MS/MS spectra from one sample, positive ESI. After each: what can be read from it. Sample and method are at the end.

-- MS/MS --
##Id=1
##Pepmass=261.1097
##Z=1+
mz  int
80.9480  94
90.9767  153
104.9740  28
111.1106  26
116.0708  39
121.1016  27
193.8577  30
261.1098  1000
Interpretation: Composition C13H18NaO4+; not identified further. This ion alone may not settle the call. Elutes at 3.8 min.

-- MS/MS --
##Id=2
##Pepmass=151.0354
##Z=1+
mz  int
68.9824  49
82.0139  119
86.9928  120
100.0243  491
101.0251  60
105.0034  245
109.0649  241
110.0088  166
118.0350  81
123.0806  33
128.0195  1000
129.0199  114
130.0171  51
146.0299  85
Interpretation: Reads as magnesium adduct ion (MgC5H7N2O2+). Elutes at 3.3 min.

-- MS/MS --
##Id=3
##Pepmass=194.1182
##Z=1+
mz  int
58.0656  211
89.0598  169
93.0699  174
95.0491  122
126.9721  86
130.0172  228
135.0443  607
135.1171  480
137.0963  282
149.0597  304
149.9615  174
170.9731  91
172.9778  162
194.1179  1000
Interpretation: Best ion formula, uncertain: C11H16NO2+. A better scan would help confirm this. Elutes at 3.7 min.
Fragment ions: 58.0656 C3H8N+; 93.0699 C7H9+; 95.0491 C6H7O+; 135.0443 C8H7O2+; 135.1171 C10H15+; 137.0963 C9H13O+; 149.0597 C9H9O2+; 194.1179 C11H16NO2+ precursor

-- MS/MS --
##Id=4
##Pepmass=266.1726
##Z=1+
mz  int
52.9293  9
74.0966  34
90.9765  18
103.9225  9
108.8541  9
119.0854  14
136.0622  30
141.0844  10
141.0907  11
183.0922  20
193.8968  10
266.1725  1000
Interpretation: Composition C13H25NNaO3+; not identified further. This ion alone may not settle the call. Elutes at 3.8 min.

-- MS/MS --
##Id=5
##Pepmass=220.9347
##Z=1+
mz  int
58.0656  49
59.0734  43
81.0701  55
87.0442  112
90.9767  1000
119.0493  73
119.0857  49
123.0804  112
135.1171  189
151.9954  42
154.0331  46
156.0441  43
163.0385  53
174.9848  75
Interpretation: Reads as inorganic or metal-containing ion. A better scan would help confirm this. Elutes at 3.4 min.

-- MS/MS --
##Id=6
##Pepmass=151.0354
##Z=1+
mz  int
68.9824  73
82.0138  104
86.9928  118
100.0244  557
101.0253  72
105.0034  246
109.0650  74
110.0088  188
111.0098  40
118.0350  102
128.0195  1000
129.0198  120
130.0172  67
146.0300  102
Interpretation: Reads as magnesium adduct ion (MgC5H7N2O2+). Elutes at 3.9 min.

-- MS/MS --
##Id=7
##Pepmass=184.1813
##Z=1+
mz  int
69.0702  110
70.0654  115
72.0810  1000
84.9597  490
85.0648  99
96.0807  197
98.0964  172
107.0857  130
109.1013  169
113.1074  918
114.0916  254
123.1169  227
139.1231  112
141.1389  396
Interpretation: Best ion formula, uncertain: C10H22N3+. This ion alone may not settle the call. Elutes at 3.8 min.
Fragment ions: 69.0702 C5H9+; 70.0654 C4H8N+; 72.0810 C4H10N+; 96.0807 C6H10N+; 98.0964 C6H12N+; 109.1013 C8H13+; 113.1074 C6H13N2+; 123.1169 C9H15+; 139.1231 C8H15N2+; 141.1389 C8H17N2+

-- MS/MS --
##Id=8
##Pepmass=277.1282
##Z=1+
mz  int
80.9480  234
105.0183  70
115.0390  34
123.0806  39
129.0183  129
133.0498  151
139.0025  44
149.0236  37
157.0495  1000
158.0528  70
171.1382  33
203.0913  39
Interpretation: Likely Triethyl citrate, CCOC(=O)CC(O)(CC(=O)OCC)C(=O)OCC (C12H20O7, [M+H]+). Likely class: Carboxylic acids and derivatives. Elutes at 3.5 min.
Candidates for C12H20O7 [M+H]+, with the chance of each: 85% Triethyl citrate, CCOC(=O)CC(O)(CC(=O)OCC)C(=O)OCC; 15% none of these
Fragment ions: 105.0183 C3H5O4+; 129.0183 C5H5O4+; 133.0498 C5H9O4+; 157.0495 C7H9O4+

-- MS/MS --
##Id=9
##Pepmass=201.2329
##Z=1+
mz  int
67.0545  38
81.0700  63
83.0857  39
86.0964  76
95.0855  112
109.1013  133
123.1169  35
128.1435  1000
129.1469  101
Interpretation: Ion C12H29N2+, likely [M+H]+ of C12H28N2; structure open. Likely class: Organonitrogen compounds. Elutes at 4.1 min.
Candidates for C12H28N2 [M+H]+, with the chance of each: 34% N,N,N',N'-tetraethylbutane-1,4-diamine, CCN(CC)CCCCN(CC)CC; 66% none of these
Fragment ions: 81.0700 C6H9+; 86.0964 C5H12N+; 95.0855 C7H11+; 109.1013 C8H13+; 128.1435 C8H18N+

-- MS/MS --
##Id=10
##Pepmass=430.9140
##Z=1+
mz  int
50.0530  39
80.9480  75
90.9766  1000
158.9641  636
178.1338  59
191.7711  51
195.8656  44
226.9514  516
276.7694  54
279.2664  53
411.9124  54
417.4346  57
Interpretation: Reads as salt cluster ion (C6H6O12Na7+). Elutes at 3.7 min.

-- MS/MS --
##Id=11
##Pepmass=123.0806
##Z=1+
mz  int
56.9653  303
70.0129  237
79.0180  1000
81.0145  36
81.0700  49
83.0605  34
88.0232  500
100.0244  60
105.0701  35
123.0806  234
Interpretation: Ion C8H11O+, likely [M+H]+ of C8H10O; structure open. Elutes at 3.4 min.

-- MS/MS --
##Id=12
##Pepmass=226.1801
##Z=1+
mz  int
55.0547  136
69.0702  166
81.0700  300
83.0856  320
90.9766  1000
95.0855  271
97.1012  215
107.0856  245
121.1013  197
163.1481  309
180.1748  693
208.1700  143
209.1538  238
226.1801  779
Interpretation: Best ion formula, uncertain: C13H24NO2+. Elutes at 3.8 min.
Fragment ions: 55.0547 C4H7+; 69.0702 C5H9+; 81.0700 C6H9+; 83.0856 C6H11+; 95.0855 C7H11+; 97.1012 C7H13+; 107.0856 C8H11+; 121.1013 C9H13+; 163.1481 C12H19+; 180.1748 C12H22N+; 208.1700 C13H22NO+; 209.1538 C13H21O2+; 226.1801 C13H24NO2+ precursor

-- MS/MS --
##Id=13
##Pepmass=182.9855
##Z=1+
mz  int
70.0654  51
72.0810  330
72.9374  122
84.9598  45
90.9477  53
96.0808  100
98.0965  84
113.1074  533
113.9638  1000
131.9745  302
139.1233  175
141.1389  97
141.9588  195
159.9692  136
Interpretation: Reads as inorganic or metal-containing ion. Elutes at 3.6 min.

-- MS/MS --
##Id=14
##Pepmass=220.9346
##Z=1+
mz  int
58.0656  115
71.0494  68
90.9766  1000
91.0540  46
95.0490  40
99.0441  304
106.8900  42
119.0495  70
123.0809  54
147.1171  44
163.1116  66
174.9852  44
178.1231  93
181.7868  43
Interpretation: Reads as inorganic or metal-containing ion. Elutes at 3.9 min.

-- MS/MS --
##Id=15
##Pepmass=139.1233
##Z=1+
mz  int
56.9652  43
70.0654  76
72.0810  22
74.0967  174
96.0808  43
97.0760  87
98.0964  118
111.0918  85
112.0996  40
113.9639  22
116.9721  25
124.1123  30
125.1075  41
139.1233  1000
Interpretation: Best ion formula, uncertain: C8H15N2+. This spectrum alone may not be enough to confirm it. Elutes at 3.7 min.
Fragment ions: 70.0654 C4H8N+; 72.0810 C4H10N+; 74.0967 C4H12N+; 96.0808 C6H10N+; 97.0760 C5H9N2+; 98.0964 C6H12N+; 111.0918 C6H11N2+; 125.1075 C7H13N2+; 139.1233 C8H15N2+ precursor

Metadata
Mass spectrometer: Q Exactive
Run type: blank
Dataset: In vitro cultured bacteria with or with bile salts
Keywords: Bile acids, Mono-culture
Repository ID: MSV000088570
